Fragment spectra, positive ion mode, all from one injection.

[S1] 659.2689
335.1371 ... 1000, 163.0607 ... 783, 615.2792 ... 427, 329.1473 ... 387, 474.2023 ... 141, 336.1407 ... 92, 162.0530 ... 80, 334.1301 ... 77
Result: Best ion formula, uncertain: C33H40N4NaO9+. Likely class: Tetrapyrroles and derivatives. Confidence 0.74. RT = 3.1 min.
Annotated peaks: 162.0530 C7H9NNaO2+; 329.1473 C16H22N2NaO4+; 335.1371 C18H20N2NaO3+; 615.2792 C32H40N4NaO7+ (loss of CO2)

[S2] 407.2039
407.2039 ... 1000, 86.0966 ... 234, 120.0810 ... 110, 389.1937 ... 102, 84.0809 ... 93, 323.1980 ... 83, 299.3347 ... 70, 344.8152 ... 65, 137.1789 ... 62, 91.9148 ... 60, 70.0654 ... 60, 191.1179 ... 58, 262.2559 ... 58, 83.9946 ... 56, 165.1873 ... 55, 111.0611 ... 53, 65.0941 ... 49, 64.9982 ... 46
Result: Mass differences fit H2O to 389.1937. Fragments with one fitting formula: 120.0810 C8H10N+, 86.0966 C5H12N+, 84.0809 C5H10N+, 70.0654 C4H8N+. Often a marker: 120.0810 (phenylalanine immonium), 86.0966 (leucine or isoleucine immonium), 84.0809 (lysine or pipecolate immonium); isomers are possible. Formula: undetermined. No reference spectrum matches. RT = 3.1 min

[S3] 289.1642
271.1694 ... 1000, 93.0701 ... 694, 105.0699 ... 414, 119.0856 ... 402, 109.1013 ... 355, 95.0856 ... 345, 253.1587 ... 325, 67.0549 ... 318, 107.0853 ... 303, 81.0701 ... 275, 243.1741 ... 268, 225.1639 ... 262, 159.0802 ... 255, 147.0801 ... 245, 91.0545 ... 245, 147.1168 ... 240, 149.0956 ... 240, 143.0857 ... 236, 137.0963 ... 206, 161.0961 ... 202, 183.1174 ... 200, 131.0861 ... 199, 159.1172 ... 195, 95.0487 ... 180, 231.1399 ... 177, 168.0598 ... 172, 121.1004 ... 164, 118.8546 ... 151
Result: Ion C14H25O6+, likely [M+H]+ of C14H24O6; structure open. Another ion of the same compound would help confirm this. Confidence 0.72. RT = 3.3 min.
Annotated peaks: 67.0549 C5H7+; 81.0701 C6H9+; 91.0545 C7H7+; 93.0701 C7H9+; 95.0487 C6H7O+; 95.0856 C7H11+; 105.0699 C8H9+; 107.0853 C8H11+; 109.1013 C8H13+; 119.0856 C9H11+; 121.1004 C9H13+; 131.0861 C10H11+; 137.0963 C9H13O+; 143.0857 C11H11+; 147.0801 C10H11O+; 147.1168 C11H15+; 149.0956 C10H13O+; 159.0802 C11H11O+; 159.1172 C12H15+; 161.0961 C11H13O+

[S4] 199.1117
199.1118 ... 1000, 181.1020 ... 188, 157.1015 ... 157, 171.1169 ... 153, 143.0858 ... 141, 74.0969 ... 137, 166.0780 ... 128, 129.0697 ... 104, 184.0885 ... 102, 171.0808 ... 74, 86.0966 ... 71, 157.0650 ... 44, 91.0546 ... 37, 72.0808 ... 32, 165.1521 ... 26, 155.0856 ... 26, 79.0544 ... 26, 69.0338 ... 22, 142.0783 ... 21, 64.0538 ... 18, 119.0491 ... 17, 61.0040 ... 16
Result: Mass differences fit H2O to 181.1020, CO to 171.1169, C2H4 to 171.0808, C2H2O to 157.1015. Fragments with one fitting formula: 171.1169 C13H15+, 157.1015 C12H13+, 155.0856 C12H11+, 143.0858 C11H11+, 129.0697 C10H9+, 91.0546 C7H7+, 79.0544 C6H7+, 74.0969 C4H12N+, 69.0338 C4H5O+. Often a marker: 91.0546 (benzyl or tropylium); isomers are possible. Formula: undetermined. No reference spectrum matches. RT = 3.2 min

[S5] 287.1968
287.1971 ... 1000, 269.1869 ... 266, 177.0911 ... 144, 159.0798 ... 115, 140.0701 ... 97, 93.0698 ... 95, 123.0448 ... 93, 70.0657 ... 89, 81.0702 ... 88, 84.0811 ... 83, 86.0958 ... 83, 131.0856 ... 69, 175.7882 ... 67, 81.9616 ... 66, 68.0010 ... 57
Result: The ion is C14H27N2O4+. A better scan would help confirm this. Confidence 0.94. RT = 3.1 min.
Annotated peaks: 68.0010 C2N2O+•; 70.0657 C4H8N+; 81.0702 C6H9+; 84.0811 C5H10N+; 86.0958 C5H12N+; 93.0698 C7H9+; 123.0448 C7H7O2+; 131.0856 C10H11+; 140.0701 C7H10NO2+; 159.0798 C11H11O+; 177.0911 C11H13O2+; 269.1869 C14H25N2O3+ (loss of H2O); 287.1971 C14H27N2O4+ (precursor)

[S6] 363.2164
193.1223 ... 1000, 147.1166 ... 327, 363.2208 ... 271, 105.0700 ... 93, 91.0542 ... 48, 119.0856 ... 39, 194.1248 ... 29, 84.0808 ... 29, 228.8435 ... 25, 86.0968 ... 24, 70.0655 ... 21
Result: Ion C21H31O5+, likely [M+H]+ of C21H30O5; structure open. Confidence 0.73. RT = 3.1 min.
Annotated peaks: 91.0542 C7H7+; 105.0700 C8H9+; 147.1166 C11H15+; 193.1223 C12H17O2+; 363.2208 C21H31O5+ (precursor)

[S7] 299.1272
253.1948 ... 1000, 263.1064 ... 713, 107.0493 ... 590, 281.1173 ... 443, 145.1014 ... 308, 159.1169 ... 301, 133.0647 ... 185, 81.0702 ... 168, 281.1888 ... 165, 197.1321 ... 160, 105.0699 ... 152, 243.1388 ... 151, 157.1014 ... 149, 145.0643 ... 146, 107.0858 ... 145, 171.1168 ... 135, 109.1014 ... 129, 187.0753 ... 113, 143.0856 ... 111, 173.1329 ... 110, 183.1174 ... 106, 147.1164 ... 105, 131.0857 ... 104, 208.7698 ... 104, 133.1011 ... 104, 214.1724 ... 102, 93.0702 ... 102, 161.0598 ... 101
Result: The ion is C18H19O4+. Confidence 1.00. RT = 3.3 min.
Annotated peaks: 81.0702 C6H9+; 93.0702 C7H9+; 105.0699 C8H9+; 107.0493 C7H7O+; 107.0858 C8H11+; 109.1014 C8H13+; 131.0857 C10H11+; 133.0647 C9H9O+; 133.1011 C10H13+; 143.0856 C11H11+; 145.0643 C10H9O+; 145.1014 C11H13+; 147.1164 C11H15+; 157.1014 C12H13+; 159.1169 C12H15+; 161.0598 C10H9O2+; 171.1168 C13H15+; 183.1174 C14H15+; 187.0753 C12H11O2+; 197.1321 C15H17+; 243.1388 C16H19O2+ (loss of C2O2); 263.1064 C18H15O2+ (loss of 2 H2O); 281.1173 C18H17O3+ (loss of H2O)

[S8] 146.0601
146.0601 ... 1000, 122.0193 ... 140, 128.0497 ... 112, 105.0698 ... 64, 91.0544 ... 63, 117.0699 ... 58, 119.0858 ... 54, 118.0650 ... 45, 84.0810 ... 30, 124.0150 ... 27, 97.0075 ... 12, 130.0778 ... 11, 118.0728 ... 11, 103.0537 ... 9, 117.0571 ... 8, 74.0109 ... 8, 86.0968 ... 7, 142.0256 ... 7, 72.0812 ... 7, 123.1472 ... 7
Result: The ion is C9H8NO+. RT = 3.2 min

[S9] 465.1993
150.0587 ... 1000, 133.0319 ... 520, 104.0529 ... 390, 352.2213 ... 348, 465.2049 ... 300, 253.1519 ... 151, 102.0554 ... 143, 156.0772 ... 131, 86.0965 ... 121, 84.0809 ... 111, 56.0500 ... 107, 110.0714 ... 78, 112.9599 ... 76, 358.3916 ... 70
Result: The ion is C24H30N2NaO6+. Another ion of the same compound would help confirm this. Much of the strong signal is not assigned to this ion. RT = 3.2 min

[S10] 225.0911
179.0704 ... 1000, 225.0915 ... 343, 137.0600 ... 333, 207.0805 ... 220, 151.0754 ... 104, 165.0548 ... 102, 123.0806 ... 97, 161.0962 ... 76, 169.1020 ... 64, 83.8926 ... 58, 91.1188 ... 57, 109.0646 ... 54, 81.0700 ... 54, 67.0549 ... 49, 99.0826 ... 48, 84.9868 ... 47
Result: The ion is C15H13O2+. A better scan would help confirm this. RT = 3.3 min

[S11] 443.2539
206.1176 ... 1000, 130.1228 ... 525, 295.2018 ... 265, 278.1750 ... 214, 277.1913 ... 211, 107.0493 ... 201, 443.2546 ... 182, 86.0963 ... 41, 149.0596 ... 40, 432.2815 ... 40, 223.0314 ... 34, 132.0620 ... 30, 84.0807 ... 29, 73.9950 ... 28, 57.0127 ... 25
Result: Ion C25H35N2O5+, likely [M+H]+ of C25H34N2O5; structure open. Confidence 0.81. RT = 3.3 min.
Annotated peaks: 86.0963 C5H12N+; 107.0493 C7H7O+; 130.1228 C7H16NO+; 149.0596 C9H9O2+; 206.1176 C12H16NO2+; 277.1913 C16H25N2O2+; 278.1750 C16H24NO3+; 295.2018 C16H27N2O3+; 443.2546 C25H35N2O5+ (precursor)
Ranked candidates for C25H34N2O5 [M+H]+: O=C(CCc1ccc(O)cc1)NCCCN(CCCCO)C(=O)CCc1ccc(O)cc1 (in silico) 0.18; something else 0.82

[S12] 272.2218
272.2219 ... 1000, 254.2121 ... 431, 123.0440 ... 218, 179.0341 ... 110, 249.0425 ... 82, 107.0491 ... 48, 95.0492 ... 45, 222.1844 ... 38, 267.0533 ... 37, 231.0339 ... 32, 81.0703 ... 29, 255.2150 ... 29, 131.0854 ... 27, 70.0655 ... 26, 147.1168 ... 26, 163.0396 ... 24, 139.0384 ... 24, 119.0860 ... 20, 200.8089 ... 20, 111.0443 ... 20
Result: [M+H]+ of C15H29NO3; best candidate, uncertain: COC(=O)CCCCCCCC1CCC(O)C(C)N1. Confidence 0.66. RT = 3.2 min.
Annotated peaks: 70.0655 C4H8N+; 81.0703 C6H9+; 95.0492 C6H7O+; 107.0491 C7H7O+; 111.0443 C6H7O2+; 119.0860 C9H11+; 123.0440 C7H7O2+; 131.0854 C10H11+; 147.1168 C11H15+; 222.1844 C14H24NO+ (loss of CH6O2); 254.2121 C15H28NO2+ (loss of H2O); 272.2219 C15H30NO3+ (precursor)
Ranked candidates for C15H29NO3 [M+H]+: COC(=O)CCCCCCCC1CCC(O)C(C)N1 0.66; COC1CCC(CCC2NC(C)CCC2O)CC1O 0.03; something else 0.31

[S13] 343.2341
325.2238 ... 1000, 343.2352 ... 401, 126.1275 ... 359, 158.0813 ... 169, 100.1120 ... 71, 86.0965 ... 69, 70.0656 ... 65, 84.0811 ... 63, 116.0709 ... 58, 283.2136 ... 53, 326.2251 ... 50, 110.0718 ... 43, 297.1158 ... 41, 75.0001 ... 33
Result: Best ion formula, uncertain: C16H31N4O4+. A better scan would help confirm this. Confidence 0.87. RT = 3.1 min.
Annotated peaks: 70.0656 C4H8N+; 84.0811 C5H10N+; 86.0965 C5H12N+; 100.1120 C6H14N+; 110.0718 C5H8N3+; 116.0709 C5H10NO2+; 126.1275 C8H16N+; 158.0813 C7H12NO3+; 283.2136 C14H27N4O2+ (loss of C2H4O2); 325.2238 C16H29N4O3+ (loss of H2O); 343.2352 C16H31N4O4+ (precursor)

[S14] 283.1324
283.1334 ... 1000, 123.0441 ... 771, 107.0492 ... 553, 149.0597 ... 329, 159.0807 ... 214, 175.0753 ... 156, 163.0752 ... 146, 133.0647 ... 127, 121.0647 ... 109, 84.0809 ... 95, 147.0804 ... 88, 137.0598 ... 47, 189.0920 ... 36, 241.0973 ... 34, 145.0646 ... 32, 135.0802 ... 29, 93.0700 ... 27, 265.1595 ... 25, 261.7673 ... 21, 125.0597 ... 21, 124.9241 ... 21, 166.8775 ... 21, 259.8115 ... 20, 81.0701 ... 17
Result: Fragments with one fitting formula: 123.0441 C7H7O2+, 121.0647 C8H9O+, 107.0492 C7H7O+, 84.0809 C5H10N+. Formula: undetermined. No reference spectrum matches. RT = 3.1 min

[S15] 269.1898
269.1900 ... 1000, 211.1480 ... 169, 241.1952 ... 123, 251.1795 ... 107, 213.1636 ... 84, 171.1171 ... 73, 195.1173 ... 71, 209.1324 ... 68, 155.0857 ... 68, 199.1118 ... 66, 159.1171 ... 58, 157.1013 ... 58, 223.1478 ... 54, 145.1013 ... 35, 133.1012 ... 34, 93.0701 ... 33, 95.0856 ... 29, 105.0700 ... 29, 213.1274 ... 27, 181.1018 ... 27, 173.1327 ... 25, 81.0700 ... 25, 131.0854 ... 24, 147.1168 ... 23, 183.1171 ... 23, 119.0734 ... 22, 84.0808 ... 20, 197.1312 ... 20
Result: Mass differences fit H2O to 251.1795, CO to 241.1952, C2H6O to 223.1478, C4H8 to 213.1274. Fragments with one fitting formula: 173.1327 C13H17+, 171.1171 C13H15+, 159.1171 C12H15+, 157.1013 C12H13+, 155.0857 C12H11+, 147.1168 C11H15+, 145.1013 C11H13+, 133.1012 C10H13+, 131.0854 C10H11+, 105.0700 C8H9+, 95.0856 C7H11+, 93.0701 C7H9+, 81.0700 C6H9+. Formula: undetermined. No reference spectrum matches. RT = 3.2 min

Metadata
Species: Mus musculus
Mass spectrometer: Q Exactive
Study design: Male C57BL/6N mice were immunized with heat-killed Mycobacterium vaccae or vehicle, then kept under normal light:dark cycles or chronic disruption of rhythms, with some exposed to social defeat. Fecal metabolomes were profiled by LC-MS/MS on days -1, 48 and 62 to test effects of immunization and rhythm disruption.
Treatment: vehicle (borate-buffered saline)
Time: day -1
Setting: normal light:dark cycle
Material: feces
Social defeat: SHC
Strain: C57BL/6N
Latitude and longitude as deposited: 40.10 N, 107.25 W
Method: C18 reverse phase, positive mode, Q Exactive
Project: ONR Primary - Stool
Repository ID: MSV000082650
